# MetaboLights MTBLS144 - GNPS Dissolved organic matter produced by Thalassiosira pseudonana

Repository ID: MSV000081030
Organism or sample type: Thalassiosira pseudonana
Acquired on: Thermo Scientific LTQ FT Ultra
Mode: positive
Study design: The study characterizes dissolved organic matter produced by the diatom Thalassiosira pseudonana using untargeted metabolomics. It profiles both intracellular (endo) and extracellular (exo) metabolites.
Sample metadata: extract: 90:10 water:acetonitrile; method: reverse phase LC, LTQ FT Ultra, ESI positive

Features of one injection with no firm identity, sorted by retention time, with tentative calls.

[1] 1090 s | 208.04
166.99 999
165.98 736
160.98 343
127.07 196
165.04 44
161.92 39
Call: Likely inorganic or metal-containing ion. A better scan would help confirm this. Estimated probability 0.78.

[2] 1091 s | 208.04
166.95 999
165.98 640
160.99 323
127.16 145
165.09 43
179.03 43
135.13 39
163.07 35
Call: Likely inorganic or metal-containing ion. A better scan would help confirm this. Estimated probability 0.77.

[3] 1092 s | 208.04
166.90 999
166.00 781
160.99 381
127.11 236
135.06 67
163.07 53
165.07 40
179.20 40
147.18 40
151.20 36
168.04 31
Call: Likely inorganic or metal-containing ion. A better scan would help confirm this. Estimated probability 0.75.

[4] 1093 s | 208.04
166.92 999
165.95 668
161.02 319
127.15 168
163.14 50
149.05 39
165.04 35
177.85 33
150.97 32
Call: Likely inorganic or metal-containing ion. Estimated probability 0.80.

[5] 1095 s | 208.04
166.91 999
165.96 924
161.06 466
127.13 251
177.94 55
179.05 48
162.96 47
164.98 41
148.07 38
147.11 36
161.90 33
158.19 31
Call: Likely inorganic or metal-containing ion. A better scan would help confirm this. Estimated probability 0.78.

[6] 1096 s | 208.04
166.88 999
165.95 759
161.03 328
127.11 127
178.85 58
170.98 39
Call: Likely inorganic or metal-containing ion. Estimated probability 0.80.

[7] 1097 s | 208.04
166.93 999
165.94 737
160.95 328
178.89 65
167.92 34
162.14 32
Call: Likely inorganic or metal-containing ion. Estimated probability 0.65.

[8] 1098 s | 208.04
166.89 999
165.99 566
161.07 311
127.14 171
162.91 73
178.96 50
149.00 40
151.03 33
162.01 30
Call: Likely inorganic or metal-containing ion. A better scan would help confirm this. Estimated probability 0.76.

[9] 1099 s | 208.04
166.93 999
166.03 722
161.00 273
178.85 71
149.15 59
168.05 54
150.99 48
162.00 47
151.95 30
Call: Likely inorganic or metal-containing ion. A better scan would help confirm this. Estimated probability 0.78.

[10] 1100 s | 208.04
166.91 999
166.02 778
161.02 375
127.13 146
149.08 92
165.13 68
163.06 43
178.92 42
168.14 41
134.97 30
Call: Likely inorganic or metal-containing ion. A better scan would help confirm this. Estimated probability 0.78.

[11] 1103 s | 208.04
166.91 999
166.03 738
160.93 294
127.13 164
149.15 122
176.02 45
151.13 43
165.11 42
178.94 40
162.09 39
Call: Likely inorganic or metal-containing ion. A better scan would help confirm this. Estimated probability 0.78.

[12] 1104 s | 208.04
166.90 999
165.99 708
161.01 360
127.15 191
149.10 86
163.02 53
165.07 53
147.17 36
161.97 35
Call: Likely inorganic or metal-containing ion. A better scan would help confirm this. Estimated probability 0.75.

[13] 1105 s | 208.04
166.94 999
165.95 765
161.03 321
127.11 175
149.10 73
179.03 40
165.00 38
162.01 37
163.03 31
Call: Likely inorganic or metal-containing ion. A better scan would help confirm this. Estimated probability 0.77.

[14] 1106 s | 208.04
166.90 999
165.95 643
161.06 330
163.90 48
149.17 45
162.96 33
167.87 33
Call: Likely inorganic or metal-containing ion. A better scan would help confirm this. Estimated probability 0.72.

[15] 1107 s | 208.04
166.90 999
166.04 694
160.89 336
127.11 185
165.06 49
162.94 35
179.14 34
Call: Likely inorganic or metal-containing ion. A better scan would help confirm this. Estimated probability 0.74.

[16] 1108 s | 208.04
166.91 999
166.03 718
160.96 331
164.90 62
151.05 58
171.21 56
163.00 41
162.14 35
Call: Likely inorganic or metal-containing ion. A better scan would help confirm this. Estimated probability 0.78.

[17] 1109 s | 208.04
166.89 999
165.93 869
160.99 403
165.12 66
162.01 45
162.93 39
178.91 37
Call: Likely inorganic or metal-containing ion. A better scan would help confirm this. Estimated probability 0.77.

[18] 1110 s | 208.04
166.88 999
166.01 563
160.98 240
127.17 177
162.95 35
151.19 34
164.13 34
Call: Likely inorganic or metal-containing ion. Estimated probability 0.80.

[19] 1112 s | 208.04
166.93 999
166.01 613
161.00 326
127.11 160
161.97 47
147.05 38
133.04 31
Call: Likely inorganic or metal-containing ion. A better scan would help confirm this. Estimated probability 0.78.

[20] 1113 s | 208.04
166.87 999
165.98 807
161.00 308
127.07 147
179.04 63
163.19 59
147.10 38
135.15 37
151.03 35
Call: Likely inorganic or metal-containing ion. A better scan would help confirm this. Estimated probability 0.60.

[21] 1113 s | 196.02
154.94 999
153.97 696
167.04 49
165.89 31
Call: Likely inorganic or metal-containing ion. Estimated probability 0.65.

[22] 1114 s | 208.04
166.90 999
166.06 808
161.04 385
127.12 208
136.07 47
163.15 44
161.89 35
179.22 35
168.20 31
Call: Likely inorganic or metal-containing ion. A better scan would help confirm this. Estimated probability 0.77.

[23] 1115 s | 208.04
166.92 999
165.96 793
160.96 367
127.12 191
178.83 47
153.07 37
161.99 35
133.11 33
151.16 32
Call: Likely inorganic or metal-containing ion. A better scan would help confirm this. Estimated probability 0.78.

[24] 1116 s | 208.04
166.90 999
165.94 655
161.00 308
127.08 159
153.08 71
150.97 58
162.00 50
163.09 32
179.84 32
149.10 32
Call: Likely inorganic or metal-containing ion. A better scan would help confirm this. Estimated probability 0.77.

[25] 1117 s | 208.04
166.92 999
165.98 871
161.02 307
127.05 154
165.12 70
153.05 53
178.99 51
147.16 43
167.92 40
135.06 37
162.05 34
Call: Likely inorganic or metal-containing ion. A better scan would help confirm this. Estimated probability 0.78.
